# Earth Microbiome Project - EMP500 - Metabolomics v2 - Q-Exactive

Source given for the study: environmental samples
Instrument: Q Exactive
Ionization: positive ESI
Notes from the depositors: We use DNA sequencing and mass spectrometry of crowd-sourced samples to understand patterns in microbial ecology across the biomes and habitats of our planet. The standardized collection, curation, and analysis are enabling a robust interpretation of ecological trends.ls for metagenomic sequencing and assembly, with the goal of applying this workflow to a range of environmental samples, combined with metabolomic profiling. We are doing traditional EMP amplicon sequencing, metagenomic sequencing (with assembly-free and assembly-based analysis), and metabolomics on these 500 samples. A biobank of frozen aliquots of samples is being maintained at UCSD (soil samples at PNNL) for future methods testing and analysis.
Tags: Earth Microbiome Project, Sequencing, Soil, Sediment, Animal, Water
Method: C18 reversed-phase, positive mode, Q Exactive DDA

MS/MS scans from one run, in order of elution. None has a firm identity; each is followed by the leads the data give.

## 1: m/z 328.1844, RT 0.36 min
66.955:3 74.097:5[C4H12N+] 75.027:3 108.042:14[C4H7NNaO+] 124.037:17[C4H7NNaO2+] 140.068:100[C5H11NNaO2+] 152.032:34[C5H7NNaO3+] 211.105:92[C8H16N2NaO3+] 328.184:7[precursor]
Annotation?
Best ion formula, uncertain: C13H27N3NaO5+. This ion alone may not settle the call. Estimated probability 0.79.

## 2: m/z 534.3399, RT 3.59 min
72.081:27[C4H10N+] 110.071:100[C5H8N3+] 126.128:3 138.067:5[C6H8N3O+] 155.092:5[C6H11N4O+] 164.118:29[C9H14N3+] 166.061:6[C7H8N3O2+] 171.149:23[C9H19N2O+] 192.113:6[C10H14N3O+] 199.144:27[C10H19N2O2+] 209.140:36[C10H17N4O+] 220.108:8[C11H14N3O2+] 225.196:5[C13H25N2O+] 237.135:42[C11H17N4O2+] 253.191:6[C14H25N2O2+] 263.187:8[C14H23N4O+] 265.129:5[C12H17N4O3+] 291.181:4[C15H23N4O2+] 298.212:5[C15H28N3O3+] 308.208:2 318.192:17[C16H24N5O2+] 336.203:25[C16H26N5O3+] 364.198:6[C17H26N5O4+] 390.250:2 407.276:7[C20H35N6O3+] 435.271:19[C21H35N6O4+ (C5H9NO lost)] 463.269:3 489.322:2 506.344:8[C25H44N7O4+ (CO lost)] 534.339:25[precursor]
Best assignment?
C26H44N7O5+; most likely C26H43N7O5 as [M+H]+. No structure assigned. Estimated probability 0.88.
Structure candidates for C26H43N7O5 [M+H]+, most likely first: CC(C)C1NC(=O)C(Cc2cnc[nH]2)NC(=O)C(C(C)C)NC(=O)C(C(C)C)NC(=O)C(C(C)C)NC1=O (in silico) (22%); none of these (78%)

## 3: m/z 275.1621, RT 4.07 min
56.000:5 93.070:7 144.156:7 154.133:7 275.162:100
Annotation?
Best ion formula, uncertain: C15H24NaO3+. A better scan would help confirm this.

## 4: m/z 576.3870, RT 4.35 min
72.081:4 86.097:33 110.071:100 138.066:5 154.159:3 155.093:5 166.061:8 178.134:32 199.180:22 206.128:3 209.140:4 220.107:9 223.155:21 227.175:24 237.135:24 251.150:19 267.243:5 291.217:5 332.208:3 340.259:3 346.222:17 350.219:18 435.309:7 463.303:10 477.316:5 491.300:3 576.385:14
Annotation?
By mass alone: 166.061 C7H8N3O2+, 155.093 C6H11N4O+, 110.071 C5H8N3+, 86.097 C5H12N+.

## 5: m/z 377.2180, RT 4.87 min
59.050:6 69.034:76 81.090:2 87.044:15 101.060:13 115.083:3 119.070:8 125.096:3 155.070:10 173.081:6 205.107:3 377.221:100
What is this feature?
Formula candidates: C19H29N4O4+ 0.41; C18H33O8+ 0.28; C19H37O3S2+ 0.11. By mass alone: 173.081 C8H13O4+, 155.070 C8H11O3+, 119.070 C5H11O3+, 101.060 C5H9O2+, 87.044 C4H7O2+, 69.034 C4H5O+, 59.050 C3H7O+.

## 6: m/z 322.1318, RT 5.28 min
52.952:3 57.070:14[C4H9+] 69.070:4[C5H9+] 70.040:30 99.080:8[C6H11O+] 138.994:23[C7H4ClO+] 155.026:15[C8H8ClO+] 168.113:100[C8H14N3O+] 223.088:7[C13H16ClO+ (C3H5N3O lost)] 234.056:5 235.088:17[C14H16ClO+ (C2H5N3O lost)] 253.099:50[C14H18ClO2+ (C2H3N3 lost)] 253.200:5 304.122:9 322.132:27[precursor]
What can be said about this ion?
Tentatively CC(C)(C)C(O)(CC(=O)c1ccc(Cl)cc1)Cn1cncn1 or a related isomer (C16H20ClN3O2, [M+H]+). Estimated probability 0.52.
Structure candidates for C16H20ClN3O2 [M+H]+, most likely first: CC(C)(C)C(O)(CC(=O)c1ccc(Cl)cc1)Cn1cncn1 (39%); none of these (61%)

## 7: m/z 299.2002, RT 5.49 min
57.034:7[C3H5O+] 57.070:15[C4H9+] 61.094:6 67.054:12[C5H7+] 69.070:12[C5H9+] 71.086:15[C5H11+] 81.070:12[C6H9+] 83.085:11[C6H11+] 85.101:8[C6H13+] 95.085:12[C7H11+] 105.070:8[C8H9+] 109.101:13[C8H13+] 117.070:8[C9H9+] 119.086:11[C9H11+] 129.070:15[C10H9+] 132.044:100 145.101:18[C11H13+] 157.101:11[C12H13+] 167.072:21 185.134:11 194.893:8 214.828:7 253.196:10[C19H25+ (CH2O2 lost)] 299.200:76[precursor]
Identity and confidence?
Best ion formula, uncertain: C20H27O2+. Estimated probability 0.54.

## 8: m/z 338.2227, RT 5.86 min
81.070:3 107.049:46[C7H7O+] 108.053:18 122.926:3 133.065:16[C9H9O+] 134.068:18 147.080:98[C10H11O+] 148.084:100 161.095:5[C11H13O+] 162.099:7 163.919:3 228.738:3 274.226:6 320.229:4 338.220:34[precursor]
Identity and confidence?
Best ion formula, uncertain: C21H28N3O+. This ion alone may not settle the call. Estimated probability 0.69.

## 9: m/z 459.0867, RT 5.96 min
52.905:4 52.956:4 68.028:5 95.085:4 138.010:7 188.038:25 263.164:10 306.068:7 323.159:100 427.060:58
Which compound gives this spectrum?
Composition C21H17ClFN4O5+; not identified further.

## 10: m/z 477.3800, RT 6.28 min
70.085:2 71.000:2 86.097:11[C5H12N+] 128.107:10[C7H14NO+] 177.937:3 228.952:3 305.259:100[C19H33N2O+] 322.285:49[C19H36N3O+] 367.704:3 386.332:3 435.361:3 459.371:5[C27H47N4O2+ (H2O lost)] 477.379:14[precursor]
What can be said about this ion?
Best ion formula, uncertain: C27H49N4O3+. Estimated probability 0.65.

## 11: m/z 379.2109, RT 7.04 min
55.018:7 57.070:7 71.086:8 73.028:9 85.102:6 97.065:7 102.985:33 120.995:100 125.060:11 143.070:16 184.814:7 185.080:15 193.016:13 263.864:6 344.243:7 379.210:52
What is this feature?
By mass alone: 143.070 C7H11O3+, 125.060 C7H9O2+, 97.065 C6H9O+, 73.028 C3H5O2+, 71.086 C5H11+, 57.070 C4H9+, 55.018 C3H3O+.

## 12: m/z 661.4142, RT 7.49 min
56.931:5 75.109:5 100.112:6[C6H14N+] 150.053:33[C6H9NNaO2+] 154.083:9[C6H13NNaO2+] 168.099:11[C7H15NNaO2+] 222.110:82[C10H17NNaO3+] 240.121:6[C10H19NNaO4+] 263.136:11 277.152:13[C13H22N2NaO3+] 277.719:6 278.964:5 335.194:14[C16H28N2NaO4+] 353.205:7[C16H30N2NaO5+] 363.190:18[C17H28N2NaO5+] 377.204:45 435.246:8 449.261:11 462.262:10[C26H38O7+•] 476.272:45[C23H39N3NaO6+] 575.206:8 589.355:21[C29H50N4NaO7+ (C4H8O lost)] 661.414:100[precursor]
Best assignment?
C33H58N4NaO8+; most likely C33H58N4O8 as [M+Na]+. No structure assigned. Class: Peptidomimetics. Estimated probability 0.85.
Structure candidates for C33H58N4O8 [M+Na]+, most likely first: Sporidesmolide-I, CC(C)CC1N=C(O)C(C(C)C)N=C(O)C(C(C)C)OC(=O)C(CC(C)C)N(C)C(=O)C(C(C)C)N=C(O)C(C(C)C)OC1=O (16%); CC(C)CC1NC(=O)C(C(C)C)NC(=O)CC(C)COC(=O)C(CC(C)C)N(C)C(=O)C(C(C)C)NC(=O)C(C(C)C)OC1=O (14%); none of these (70%)

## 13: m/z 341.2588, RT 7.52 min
55.894:1 82.021:1 109.076:9[C6H9N2+] 137.071:15[C7H9N2O+] 190.160:1 223.217:1[C14H27N2+] 235.119:1 235.217:4[C15H27N2+] 263.211:13 341.258:100[precursor]
What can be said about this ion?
Best ion formula, uncertain: C22H33N2O+. Estimated probability 0.78.
Structure candidates for C22H32N2O [M+H]+, most likely first: 2-(2-ethyl-6-methylphenoxy)-3-nonylpyrazine, CCCCCCCCCc1nccnc1Oc1c(C)cccc1CC (9%); CC(C)(C)CC12CC3CC(C1)C(NC(=O)Cc1cccnc1)C(C3)C2 (4%); none of these (87%)

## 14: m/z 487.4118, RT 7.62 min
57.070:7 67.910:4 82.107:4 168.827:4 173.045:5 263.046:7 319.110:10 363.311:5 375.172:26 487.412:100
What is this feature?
By mass alone: 173.045 C7H9O5+, 57.070 C4H9+.
